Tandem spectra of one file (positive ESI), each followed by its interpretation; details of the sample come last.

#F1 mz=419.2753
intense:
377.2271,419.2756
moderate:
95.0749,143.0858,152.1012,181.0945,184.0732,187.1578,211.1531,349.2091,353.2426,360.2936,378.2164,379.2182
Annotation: Likely formula C23H40O5 ([M+Na]+, ion C23H40NaO5+). A better scan would help confirm this. (p = 0.74). Elutes at 426 s.
Assigned peaks: 143.0858 C11H11+; 377.2271 C20H34NaO5+ loss of C3H6; 419.2756 C23H40NaO5+ precursor

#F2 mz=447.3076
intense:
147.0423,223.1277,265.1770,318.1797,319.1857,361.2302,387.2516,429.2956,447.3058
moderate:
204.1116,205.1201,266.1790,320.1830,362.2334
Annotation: Tentative composition C25H44NaO5+. Another ion of the same compound would help confirm this. (p = 0.62). Elutes at 447 s.
Assigned peaks: 147.0423 C7H8NaO2+; 205.1201 C11H18NaO2+; 265.1770 C14H26NaO3+; 319.1857 C17H28NaO4+; 387.2516 C22H36NaO4+ loss of C3H8O; 429.2956 C25H42NaO4+ loss of H2O; 447.3058 C25H44NaO5+ precursor

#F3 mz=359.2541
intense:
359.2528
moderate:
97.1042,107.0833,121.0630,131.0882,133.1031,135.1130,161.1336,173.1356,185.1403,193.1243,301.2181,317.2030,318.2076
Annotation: Tentative composition C21H36NaO3+. A better scan would help confirm this. Elutes at 448 s.

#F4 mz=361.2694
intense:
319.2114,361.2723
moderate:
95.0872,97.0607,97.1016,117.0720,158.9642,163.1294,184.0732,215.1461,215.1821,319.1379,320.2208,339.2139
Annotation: Tentative composition C23H37O3+. A better scan would help confirm this. Elutes at 461 s.

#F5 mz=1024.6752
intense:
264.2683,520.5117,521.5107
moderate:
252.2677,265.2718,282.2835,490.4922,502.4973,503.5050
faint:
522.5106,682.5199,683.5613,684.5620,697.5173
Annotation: Likely formula C52H97NO18 ([M+H]+, ion C52H98NO18+). Much of the strong signal is not assigned to this ion. Elutes at 489 s.

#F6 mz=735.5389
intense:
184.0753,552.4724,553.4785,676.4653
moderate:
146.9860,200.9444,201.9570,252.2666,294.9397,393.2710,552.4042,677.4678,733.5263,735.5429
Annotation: A weak lead: SM 35:3;O2, C40H77N2O6P, [M+Na]+. (p = 0.59). Elutes at 496 s.
Assigned peaks: 146.9860 C4H4O4P+; 252.2666 C17H34N+; 676.4653 C37H68NNaO6P+ loss of C3H9N; 735.5429 C40H77N2NaO6P+ precursor

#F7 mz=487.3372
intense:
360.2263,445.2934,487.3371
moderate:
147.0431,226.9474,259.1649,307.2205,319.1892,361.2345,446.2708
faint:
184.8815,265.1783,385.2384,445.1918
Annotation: Formula candidates: C25H47N2O7+, score 0.14. Neutral losses: C3H6 to 445.2934. Elutes at 499 s.

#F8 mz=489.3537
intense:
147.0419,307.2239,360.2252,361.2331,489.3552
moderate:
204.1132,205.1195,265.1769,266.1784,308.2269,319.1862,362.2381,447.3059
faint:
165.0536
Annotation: Tentative composition C28H50NaO5+. The call may need more than this one scan. (p = 0.70). Elutes at 511 s.
Assigned peaks: 147.0419 C7H8NaO2+; 205.1195 C11H18NaO2+; 265.1769 C14H26NaO3+; 319.1862 C17H28NaO4+; 361.2331 C20H34NaO4+; 447.3059 C25H44NaO5+ loss of C3H6; 489.3552 C28H50NaO5+ precursor

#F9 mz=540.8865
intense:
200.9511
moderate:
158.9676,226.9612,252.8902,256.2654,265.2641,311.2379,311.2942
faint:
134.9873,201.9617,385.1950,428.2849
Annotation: Reads as inorganic or metal-containing ion. (p = 0.80). Elutes at 520 s.

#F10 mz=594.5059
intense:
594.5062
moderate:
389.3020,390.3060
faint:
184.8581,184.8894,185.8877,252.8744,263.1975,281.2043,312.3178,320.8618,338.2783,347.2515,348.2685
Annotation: Tentative composition C34H69NNaO5+. Another ion of the same compound would help confirm this. Elutes at 527 s.

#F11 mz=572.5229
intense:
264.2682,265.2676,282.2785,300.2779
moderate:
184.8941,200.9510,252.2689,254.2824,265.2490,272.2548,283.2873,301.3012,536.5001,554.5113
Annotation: Tentative composition C34H70NO5+. (p = 0.84). Elutes at 529 s.
Assigned peaks: 252.2689 C17H34N+; 254.2824 C17H36N+; 264.2682 C18H34N+; 282.2785 C18H36NO+; 536.5001 C34H66NO3+ loss of 2 H2O; 554.5113 C34H68NO4+ loss of H2O

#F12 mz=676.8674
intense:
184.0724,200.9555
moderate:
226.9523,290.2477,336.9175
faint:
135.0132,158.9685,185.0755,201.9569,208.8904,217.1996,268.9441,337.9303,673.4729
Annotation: Reads as inorganic or metal-containing ion. (p = 0.80). Elutes at 533 s.

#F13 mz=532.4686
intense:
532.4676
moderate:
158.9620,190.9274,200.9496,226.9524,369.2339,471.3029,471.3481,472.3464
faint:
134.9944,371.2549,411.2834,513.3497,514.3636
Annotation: Tentative composition C34H62NO3+. A better scan would help confirm this. Elutes at 538 s.

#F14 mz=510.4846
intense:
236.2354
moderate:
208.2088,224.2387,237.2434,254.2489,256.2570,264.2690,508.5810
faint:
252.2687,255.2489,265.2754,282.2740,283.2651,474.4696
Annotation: Likely the lipid Cer 32:1;O2 (C32H63NO3, [M+H]+). (p = 0.82). Elutes at 538 s.
Assigned peaks: 224.2387 C15H30N+; 236.2354 C16H30N+; 254.2489 C16H32NO+; 264.2690 C18H34N+; 283.2651 C18H35O2+

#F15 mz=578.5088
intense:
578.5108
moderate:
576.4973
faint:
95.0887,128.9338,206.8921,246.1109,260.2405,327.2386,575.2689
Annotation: Ion formula C34H69NNaO4+; adduct and structure open. Another ion of the same compound would help confirm this. Elutes at 543 s.

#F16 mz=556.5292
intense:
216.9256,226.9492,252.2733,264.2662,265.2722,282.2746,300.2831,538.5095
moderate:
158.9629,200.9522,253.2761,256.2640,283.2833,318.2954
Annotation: Likely the lipid Cer 34:0;O3 (C34H69NO4, [M+H]+). Much of the strong signal is not assigned to this ion. Elutes at 544 s.

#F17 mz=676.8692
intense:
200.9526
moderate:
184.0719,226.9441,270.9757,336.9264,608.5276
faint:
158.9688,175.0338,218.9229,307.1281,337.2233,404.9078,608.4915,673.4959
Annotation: Reads as inorganic or metal-containing ion. (p = 0.80). Elutes at 545 s.

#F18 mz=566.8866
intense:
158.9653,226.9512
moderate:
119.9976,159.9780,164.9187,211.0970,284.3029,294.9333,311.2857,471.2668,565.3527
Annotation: Likely salt cluster ion: C8O8F12Na5+. (p = 0.61). Elutes at 551 s.

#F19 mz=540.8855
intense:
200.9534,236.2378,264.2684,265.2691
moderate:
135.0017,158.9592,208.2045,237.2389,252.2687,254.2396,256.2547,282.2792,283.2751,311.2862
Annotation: Reads as inorganic or metal-containing ion. A better scan would help confirm this. (p = 0.73). Elutes at 566 s.

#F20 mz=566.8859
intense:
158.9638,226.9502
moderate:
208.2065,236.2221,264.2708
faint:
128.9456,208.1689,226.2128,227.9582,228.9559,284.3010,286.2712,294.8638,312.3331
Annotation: Likely salt cluster ion: C8O8F12Na5+. (p = 0.86). Elutes at 568 s.

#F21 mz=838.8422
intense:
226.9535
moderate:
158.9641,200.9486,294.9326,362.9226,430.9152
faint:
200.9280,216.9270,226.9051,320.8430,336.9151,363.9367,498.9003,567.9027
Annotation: Likely salt cluster ion: C12H8O20F6Na11+. (p = 0.89). Elutes at 574 s.

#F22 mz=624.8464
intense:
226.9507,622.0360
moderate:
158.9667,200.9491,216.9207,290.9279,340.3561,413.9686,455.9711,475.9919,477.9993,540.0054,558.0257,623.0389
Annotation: Reads as inorganic or metal-containing ion. A better scan would help confirm this. (p = 0.73). Elutes at 576 s.

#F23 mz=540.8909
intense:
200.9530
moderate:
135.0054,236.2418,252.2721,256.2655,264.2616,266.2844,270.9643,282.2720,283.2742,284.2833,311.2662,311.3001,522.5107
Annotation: Reads as inorganic or metal-containing ion. A better scan would help confirm this. (p = 0.74). Elutes at 577 s.

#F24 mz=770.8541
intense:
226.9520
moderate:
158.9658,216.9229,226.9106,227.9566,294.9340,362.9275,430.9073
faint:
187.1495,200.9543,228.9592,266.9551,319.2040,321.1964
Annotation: Likely salt cluster ion: C11H7O18F6Na10+. A better scan would help confirm this. (p = 0.88). Elutes at 579 s.

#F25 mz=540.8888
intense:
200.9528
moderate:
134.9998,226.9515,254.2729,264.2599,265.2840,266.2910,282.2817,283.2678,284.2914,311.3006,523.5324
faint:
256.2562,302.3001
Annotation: Reads as inorganic or metal-containing ion. A better scan would help confirm this. (p = 0.65). Elutes at 581 s.

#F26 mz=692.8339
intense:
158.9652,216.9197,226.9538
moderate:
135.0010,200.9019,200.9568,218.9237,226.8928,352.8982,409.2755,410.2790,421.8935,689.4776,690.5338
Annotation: Reads as inorganic or metal-containing ion. (p = 0.80). Elutes at 581 s.

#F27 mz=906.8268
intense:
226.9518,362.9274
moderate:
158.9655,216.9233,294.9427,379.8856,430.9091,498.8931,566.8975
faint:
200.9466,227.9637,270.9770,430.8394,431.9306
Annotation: Likely salt cluster ion: C13H13O26Na14+. (p = 0.90). Elutes at 581 s.

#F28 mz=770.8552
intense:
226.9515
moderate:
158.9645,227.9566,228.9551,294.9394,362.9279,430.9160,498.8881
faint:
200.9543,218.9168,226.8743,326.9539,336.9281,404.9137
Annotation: Likely salt cluster ion: C11H7O18F6Na10+. (p = 0.90). Elutes at 582 s.

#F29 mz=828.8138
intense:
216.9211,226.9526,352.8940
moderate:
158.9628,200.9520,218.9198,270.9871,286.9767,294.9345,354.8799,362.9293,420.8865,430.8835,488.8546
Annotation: Likely salt cluster ion: C11H11O22ClNa13+. A better scan would help confirm this. (p = 0.61). Elutes at 582 s.

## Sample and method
Source given for the study: animalia
Acquired on: maXis
Preparation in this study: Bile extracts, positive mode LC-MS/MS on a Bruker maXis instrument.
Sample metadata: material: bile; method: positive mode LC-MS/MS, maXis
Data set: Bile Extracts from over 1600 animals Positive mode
